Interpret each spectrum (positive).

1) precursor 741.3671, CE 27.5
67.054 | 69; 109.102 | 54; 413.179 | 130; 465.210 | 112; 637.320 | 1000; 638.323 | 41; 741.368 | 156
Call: By mass alone: 109.102 C8H13+, 67.054 C5H7+.

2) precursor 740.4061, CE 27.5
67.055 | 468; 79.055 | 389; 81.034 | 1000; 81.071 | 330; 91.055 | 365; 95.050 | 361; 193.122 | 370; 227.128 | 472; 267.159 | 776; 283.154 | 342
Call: Best ion formula, uncertain: C34H62NO16+. (p = 0.56).

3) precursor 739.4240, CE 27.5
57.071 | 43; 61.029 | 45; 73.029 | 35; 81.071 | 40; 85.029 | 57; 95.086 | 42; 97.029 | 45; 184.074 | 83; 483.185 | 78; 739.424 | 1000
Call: By mass alone: 97.029 C5H5O2+, 95.086 C7H11+, 85.029 C4H5O2+.

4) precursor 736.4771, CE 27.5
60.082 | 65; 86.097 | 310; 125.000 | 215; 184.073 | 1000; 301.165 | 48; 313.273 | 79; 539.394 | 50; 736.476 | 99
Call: By mass alone: 86.097 C5H12N+. Candidate ion formulas, none certain: C37H71NO11P+, score 0.22.

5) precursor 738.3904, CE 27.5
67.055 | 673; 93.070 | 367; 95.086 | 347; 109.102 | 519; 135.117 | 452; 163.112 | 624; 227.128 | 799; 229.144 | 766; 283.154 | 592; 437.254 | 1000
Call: By mass alone: 163.112 C11H15O+, 135.117 C10H15+, 109.102 C8H13+, 95.086 C7H11+, 93.070 C7H9+. Candidate ion formulas, none certain: C34H60NO16+, score 0.66. If right, neutral C34H56O16, [M+NH4]+.

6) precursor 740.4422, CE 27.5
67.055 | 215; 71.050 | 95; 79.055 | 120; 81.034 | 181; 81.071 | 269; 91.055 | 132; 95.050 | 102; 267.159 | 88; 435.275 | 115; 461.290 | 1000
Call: By mass alone: 95.050 C6H7O+, 91.055 C7H7+. Candidate ion formulas, none certain: C39H68NO8P2+, score 0.12.

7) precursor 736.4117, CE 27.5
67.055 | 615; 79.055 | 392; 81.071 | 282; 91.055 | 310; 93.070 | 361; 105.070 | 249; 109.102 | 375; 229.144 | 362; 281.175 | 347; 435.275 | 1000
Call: Fragments: 435.275 C25H39O6+, 67.055 C5H7+. Ion C35H62NO15+, likely [M+NH4]+ of C35H58O15; structure open. (p = 0.84).

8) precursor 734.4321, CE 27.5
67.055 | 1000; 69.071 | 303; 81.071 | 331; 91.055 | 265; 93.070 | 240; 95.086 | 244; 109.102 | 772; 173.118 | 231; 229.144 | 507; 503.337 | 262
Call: Ion C36H64NO14+, likely [M+NH4]+ of C36H60O14; structure open. (p = 0.78).

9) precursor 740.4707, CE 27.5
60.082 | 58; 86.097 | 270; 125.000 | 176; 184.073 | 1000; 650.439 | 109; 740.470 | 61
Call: Candidate ion formulas, none certain: C36H71NO12P+, score 0.52; C41H67NNaO9+, score 0.29. If C36H71NO12P+: assigned ions: 650.439 C33H65NO9P+, 184.073 C5H15NO4P+, 125.000 C2H6O4P+, 86.097 C5H12N+.

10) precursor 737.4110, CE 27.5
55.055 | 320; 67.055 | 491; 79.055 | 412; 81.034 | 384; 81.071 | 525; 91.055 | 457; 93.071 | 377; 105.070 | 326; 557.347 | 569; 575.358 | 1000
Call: Neutral losses: C6H10O5 to 575.358, C6H12O6 to 557.347. Best ion formula, uncertain: C39H61O13+. (p = 0.75).

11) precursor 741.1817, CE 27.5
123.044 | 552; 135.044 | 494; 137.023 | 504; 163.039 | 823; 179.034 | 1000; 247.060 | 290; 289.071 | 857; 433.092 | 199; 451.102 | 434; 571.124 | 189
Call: Likely cinchonain IIa, O=C1CC(c2ccc(O)c(O)c2)c2c(cc(O)c3c2OC(c2ccc(O)c(O)c2)C(O)C3c2c(O)cc(O)c3c2OC(c2ccc(O)c(O)c2)C(O)C3)O1 (C39H32O15, [M+H]+). Likely class: Flavonoids. (p = 0.74).
Candidates for C39H32O15 [M+H]+, with the chance of each: cinchonain IIa, O=C1CC(c2ccc(O)c(O)c2)c2c(cc(O)c3c2OC(c2ccc(O)c(O)c2)C(O)C3c2c(O)cc(O)c3c2OC(c2ccc(O)c(O)c2)C(O)C3)O1, p=74%; something else, p=26%

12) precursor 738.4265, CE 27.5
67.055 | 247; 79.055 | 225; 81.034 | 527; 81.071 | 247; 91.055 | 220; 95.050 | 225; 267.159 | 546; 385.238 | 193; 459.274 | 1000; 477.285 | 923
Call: Assigned ions: 267.159 C15H23O4+, 95.050 C6H7O+, 81.071 C6H9+, 81.034 C5H5O+, 79.055 C6H7+, 67.055 C5H7+. Ion C35H64NO15+, likely [M+NH4]+ of C35H60O15; structure open. (p = 0.73).

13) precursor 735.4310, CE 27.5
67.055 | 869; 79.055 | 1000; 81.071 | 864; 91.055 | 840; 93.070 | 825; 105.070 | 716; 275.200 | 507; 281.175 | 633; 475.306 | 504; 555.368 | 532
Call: Neutral losses: C6H12O6 to 555.368. By mass alone: 105.070 C8H9+, 93.070 C7H9+, 91.055 C7H7+, 81.071 C6H9+.

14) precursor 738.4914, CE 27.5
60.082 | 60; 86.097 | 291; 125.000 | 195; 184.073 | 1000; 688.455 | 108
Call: By mass alone: 86.097 C5H12N+. Candidate ion formulas, none certain: C37H73NO11P+, score 0.57; C42H69NNaO8+, score 0.09.

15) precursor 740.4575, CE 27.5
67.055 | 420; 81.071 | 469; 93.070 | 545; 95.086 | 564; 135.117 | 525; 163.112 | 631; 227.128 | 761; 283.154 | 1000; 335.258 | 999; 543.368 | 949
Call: Assigned ions: 543.368 C33H51O6+, 335.258 C21H35O3+, 283.154 C15H23O5+. Best ion formula, uncertain: C39H66NO12+. (p = 0.64).

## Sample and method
Source given for the study: Coffea arabica
MS platform: Q Exactive
Title: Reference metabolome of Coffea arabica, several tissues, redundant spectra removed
